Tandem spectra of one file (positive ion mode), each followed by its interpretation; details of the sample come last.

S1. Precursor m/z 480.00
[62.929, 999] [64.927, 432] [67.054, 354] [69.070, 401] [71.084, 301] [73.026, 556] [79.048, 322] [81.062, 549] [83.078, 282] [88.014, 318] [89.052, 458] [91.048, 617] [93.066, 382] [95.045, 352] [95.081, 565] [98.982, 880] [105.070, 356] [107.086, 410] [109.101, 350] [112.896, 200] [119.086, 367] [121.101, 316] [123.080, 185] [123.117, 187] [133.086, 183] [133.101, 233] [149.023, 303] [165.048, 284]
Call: Small ions: 133.101 C10H13+, 133.086 C6H13O3+, 123.117 C9H15+, 123.080 C8H11O+, 121.101 C9H13+, 119.086 C9H11+, 109.101 C8H13+, 107.086 C8H11+, 105.070 C8H9+, 69.070 C5H9+, 67.054 C5H7+. Formula: undetermined. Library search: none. Retention 746 s.

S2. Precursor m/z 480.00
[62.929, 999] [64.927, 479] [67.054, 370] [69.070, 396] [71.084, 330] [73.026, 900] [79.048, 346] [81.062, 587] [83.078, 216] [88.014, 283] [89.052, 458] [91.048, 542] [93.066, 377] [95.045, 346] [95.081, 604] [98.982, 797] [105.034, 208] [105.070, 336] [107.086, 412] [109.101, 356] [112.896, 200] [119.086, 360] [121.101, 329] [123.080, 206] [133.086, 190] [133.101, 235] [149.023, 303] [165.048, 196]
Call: Small ions: 133.101 C10H13+, 133.086 C6H13O3+, 123.080 C8H11O+, 121.101 C9H13+, 119.086 C9H11+, 109.101 C8H13+, 107.086 C8H11+, 105.070 C8H9+, 69.070 C5H9+, 67.054 C5H7+. Formula: undetermined. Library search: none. Retention 747 s.

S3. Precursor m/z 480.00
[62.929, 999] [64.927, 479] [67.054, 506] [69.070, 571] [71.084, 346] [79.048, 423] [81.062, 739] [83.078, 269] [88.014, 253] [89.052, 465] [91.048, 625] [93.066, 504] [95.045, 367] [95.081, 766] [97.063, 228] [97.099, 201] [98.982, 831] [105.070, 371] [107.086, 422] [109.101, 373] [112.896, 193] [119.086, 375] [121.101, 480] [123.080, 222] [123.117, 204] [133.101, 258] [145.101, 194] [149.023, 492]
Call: Small ions: 145.101 C11H13+, 133.101 C10H13+, 123.117 C9H15+, 123.080 C8H11O+, 121.101 C9H13+, 119.086 C9H11+, 109.101 C8H13+, 107.086 C8H11+, 105.070 C8H9+, 69.070 C5H9+, 67.054 C5H7+. Formula: undetermined. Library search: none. Retention 748 s.

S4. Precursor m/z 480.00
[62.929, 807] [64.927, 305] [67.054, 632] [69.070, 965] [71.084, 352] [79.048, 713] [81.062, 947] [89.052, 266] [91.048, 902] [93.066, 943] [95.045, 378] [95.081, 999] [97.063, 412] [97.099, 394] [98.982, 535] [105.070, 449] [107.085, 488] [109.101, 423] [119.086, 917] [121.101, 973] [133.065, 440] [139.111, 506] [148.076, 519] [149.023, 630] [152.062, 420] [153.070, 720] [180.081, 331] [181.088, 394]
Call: Small ions: 139.111 C9H15O+, 133.065 C9H9O+, 121.101 C9H13+, 119.086 C9H11+, 109.101 C8H13+, 107.085 C8H11+, 105.070 C8H9+, 69.070 C5H9+, 67.054 C5H7+. Formula: undetermined. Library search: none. Retention 751 s.

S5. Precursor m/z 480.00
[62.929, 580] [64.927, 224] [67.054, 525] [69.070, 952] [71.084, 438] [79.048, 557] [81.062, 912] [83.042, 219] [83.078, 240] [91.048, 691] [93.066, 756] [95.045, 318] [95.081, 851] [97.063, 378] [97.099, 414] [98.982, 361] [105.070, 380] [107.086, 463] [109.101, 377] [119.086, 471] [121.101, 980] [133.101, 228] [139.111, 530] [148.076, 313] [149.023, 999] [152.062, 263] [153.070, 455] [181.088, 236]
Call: Small ions: 139.111 C9H15O+, 133.101 C10H13+, 121.101 C9H13+, 119.086 C9H11+, 109.101 C8H13+, 107.086 C8H11+, 105.070 C8H9+, 69.070 C5H9+, 67.054 C5H7+. Formula: undetermined. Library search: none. Retention 754 s.

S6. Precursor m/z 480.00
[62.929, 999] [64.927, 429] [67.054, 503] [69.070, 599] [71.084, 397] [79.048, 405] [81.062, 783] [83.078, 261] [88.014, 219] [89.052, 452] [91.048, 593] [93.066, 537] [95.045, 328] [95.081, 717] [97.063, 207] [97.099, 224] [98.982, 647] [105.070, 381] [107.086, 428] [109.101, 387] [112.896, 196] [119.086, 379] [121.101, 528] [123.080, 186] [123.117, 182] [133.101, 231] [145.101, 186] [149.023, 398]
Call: Small ions: 145.101 C11H13+, 133.101 C10H13+, 123.117 C9H15+, 123.080 C8H11O+, 121.101 C9H13+, 119.086 C9H11+, 109.101 C8H13+, 107.086 C8H11+, 105.070 C8H9+, 69.070 C5H9+, 67.054 C5H7+. Formula: undetermined. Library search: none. Retention 749 s.

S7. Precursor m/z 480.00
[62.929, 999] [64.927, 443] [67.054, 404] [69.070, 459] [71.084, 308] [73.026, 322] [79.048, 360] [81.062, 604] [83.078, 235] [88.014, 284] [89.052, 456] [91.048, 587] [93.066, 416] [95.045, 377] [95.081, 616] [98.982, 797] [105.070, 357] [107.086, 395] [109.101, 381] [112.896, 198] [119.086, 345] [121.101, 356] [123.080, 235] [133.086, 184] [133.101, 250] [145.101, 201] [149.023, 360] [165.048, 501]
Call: Small ions: 145.101 C11H13+, 133.101 C10H13+, 133.086 C6H13O3+, 123.080 C8H11O+, 121.101 C9H13+, 119.086 C9H11+, 109.101 C8H13+, 107.086 C8H11+, 105.070 C8H9+, 69.070 C5H9+, 67.054 C5H7+. Formula: undetermined. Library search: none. Retention 747 s.

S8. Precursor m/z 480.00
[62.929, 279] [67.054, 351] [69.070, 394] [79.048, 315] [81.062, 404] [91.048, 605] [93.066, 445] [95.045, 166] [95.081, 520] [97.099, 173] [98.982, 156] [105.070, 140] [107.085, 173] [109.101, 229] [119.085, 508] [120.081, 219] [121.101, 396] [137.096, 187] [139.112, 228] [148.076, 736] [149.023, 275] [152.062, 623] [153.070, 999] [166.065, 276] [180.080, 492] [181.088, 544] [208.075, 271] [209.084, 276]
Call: Small ions: 139.112 C9H15O+, 137.096 C9H13O+, 121.101 C9H13+, 120.081 C8H10N+, 119.085 C9H11+, 109.101 C8H13+, 107.085 C8H11+, 105.070 C8H9+, 69.070 C5H9+, 67.054 C5H7+. Formula: undetermined. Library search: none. Retention 752 s.

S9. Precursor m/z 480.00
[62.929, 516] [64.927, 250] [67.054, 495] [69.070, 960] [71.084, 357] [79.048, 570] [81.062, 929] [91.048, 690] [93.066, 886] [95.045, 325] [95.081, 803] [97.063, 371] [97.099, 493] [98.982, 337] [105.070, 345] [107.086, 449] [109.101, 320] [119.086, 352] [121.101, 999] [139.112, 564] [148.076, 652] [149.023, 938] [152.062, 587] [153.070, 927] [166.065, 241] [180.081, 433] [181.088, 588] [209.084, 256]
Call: Small ions: 139.112 C9H15O+, 121.101 C9H13+, 119.086 C9H11+, 109.101 C8H13+, 107.086 C8H11+, 105.070 C8H9+, 69.070 C5H9+, 67.054 C5H7+. Formula: undetermined. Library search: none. Retention 753 s.

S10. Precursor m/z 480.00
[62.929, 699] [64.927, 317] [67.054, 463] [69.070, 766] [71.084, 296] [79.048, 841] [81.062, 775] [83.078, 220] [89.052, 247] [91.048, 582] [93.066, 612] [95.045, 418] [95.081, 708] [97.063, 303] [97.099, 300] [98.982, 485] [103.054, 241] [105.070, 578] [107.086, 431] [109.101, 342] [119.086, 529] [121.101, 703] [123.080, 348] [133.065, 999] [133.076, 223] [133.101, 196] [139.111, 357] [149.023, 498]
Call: Small ions: 139.111 C9H15O+, 133.101 C10H13+, 133.076 C8H9N2+, 123.080 C8H11O+, 121.101 C9H13+, 119.086 C9H11+, 109.101 C8H13+, 107.086 C8H11+, 105.070 C8H9+, 103.054 C8H7+, 69.070 C5H9+, 67.054 C5H7+. Formula: undetermined. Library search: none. Retention 750 s.

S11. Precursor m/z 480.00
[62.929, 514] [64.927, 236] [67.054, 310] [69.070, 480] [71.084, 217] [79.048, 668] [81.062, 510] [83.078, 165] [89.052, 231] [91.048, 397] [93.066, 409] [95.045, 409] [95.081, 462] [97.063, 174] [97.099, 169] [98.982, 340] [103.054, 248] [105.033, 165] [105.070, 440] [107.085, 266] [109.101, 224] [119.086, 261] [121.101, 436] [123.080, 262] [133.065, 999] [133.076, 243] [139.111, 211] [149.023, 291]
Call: Small ions: 139.111 C9H15O+, 133.076 C8H9N2+, 133.065 C9H9O+, 123.080 C8H11O+, 121.101 C9H13+, 119.086 C9H11+, 109.101 C8H13+, 107.085 C8H11+, 105.070 C8H9+, 103.054 C8H7+, 69.070 C5H9+, 67.054 C5H7+. Formula: undetermined. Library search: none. Retention 750 s.

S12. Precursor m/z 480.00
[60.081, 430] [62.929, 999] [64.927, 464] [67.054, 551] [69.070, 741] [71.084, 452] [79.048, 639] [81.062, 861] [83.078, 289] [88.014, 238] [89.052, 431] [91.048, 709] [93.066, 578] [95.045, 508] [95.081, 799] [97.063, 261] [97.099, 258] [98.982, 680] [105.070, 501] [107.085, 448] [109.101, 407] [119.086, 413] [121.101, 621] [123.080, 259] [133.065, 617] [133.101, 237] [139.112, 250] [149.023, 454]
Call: Small ions: 139.112 C9H15O+, 133.101 C10H13+, 133.065 C9H9O+, 123.080 C8H11O+, 121.101 C9H13+, 119.086 C9H11+, 109.101 C8H13+, 107.085 C8H11+, 105.070 C8H9+, 69.070 C5H9+, 67.054 C5H7+, 60.081 C3H10N+. Formula: undetermined. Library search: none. Retention 749 s.

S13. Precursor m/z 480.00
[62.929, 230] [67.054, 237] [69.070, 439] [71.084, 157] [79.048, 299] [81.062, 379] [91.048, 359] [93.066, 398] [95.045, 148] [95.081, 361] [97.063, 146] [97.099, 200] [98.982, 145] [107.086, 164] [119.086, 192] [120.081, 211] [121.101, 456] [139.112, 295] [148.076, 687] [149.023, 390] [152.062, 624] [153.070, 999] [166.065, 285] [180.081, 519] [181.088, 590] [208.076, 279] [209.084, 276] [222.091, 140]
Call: Small ions: 149.023 C8H5O3+, 139.112 C9H15O+, 121.101 C9H13+, 120.081 C8H10N+, 119.086 C9H11+, 107.086 C8H11+, 69.070 C5H9+, 67.054 C5H7+. Formula: undetermined. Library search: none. Retention 753 s.

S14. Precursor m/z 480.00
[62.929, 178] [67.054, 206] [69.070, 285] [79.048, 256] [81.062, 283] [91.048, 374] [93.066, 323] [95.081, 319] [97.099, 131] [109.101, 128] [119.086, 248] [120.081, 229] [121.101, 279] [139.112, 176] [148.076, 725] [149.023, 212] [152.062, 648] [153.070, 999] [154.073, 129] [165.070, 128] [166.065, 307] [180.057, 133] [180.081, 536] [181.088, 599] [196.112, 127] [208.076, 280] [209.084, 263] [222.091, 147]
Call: Small ions: 139.112 C9H15O+, 121.101 C9H13+, 120.081 C8H10N+, 119.086 C9H11+, 109.101 C8H13+, 69.070 C5H9+, 67.054 C5H7+. Formula: undetermined. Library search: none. Retention 752 s.

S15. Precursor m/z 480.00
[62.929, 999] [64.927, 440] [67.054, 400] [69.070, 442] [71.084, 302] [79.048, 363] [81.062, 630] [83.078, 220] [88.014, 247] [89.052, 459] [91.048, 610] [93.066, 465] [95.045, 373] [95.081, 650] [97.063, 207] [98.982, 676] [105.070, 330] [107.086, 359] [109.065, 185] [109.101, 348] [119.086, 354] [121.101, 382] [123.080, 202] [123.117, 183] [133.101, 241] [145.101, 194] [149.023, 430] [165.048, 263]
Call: Small ions: 149.023 C8H5O3+, 145.101 C11H13+, 133.101 C10H13+, 123.117 C9H15+, 123.080 C8H11O+, 121.101 C9H13+, 119.086 C9H11+, 109.101 C8H13+, 109.065 C7H9O+, 107.086 C8H11+, 105.070 C8H9+, 69.070 C5H9+, 67.054 C5H7+. Formula: undetermined. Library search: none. Retention 748 s.

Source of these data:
Species named by the depositors: Water
Material: drinking water passive sampler extract
Method: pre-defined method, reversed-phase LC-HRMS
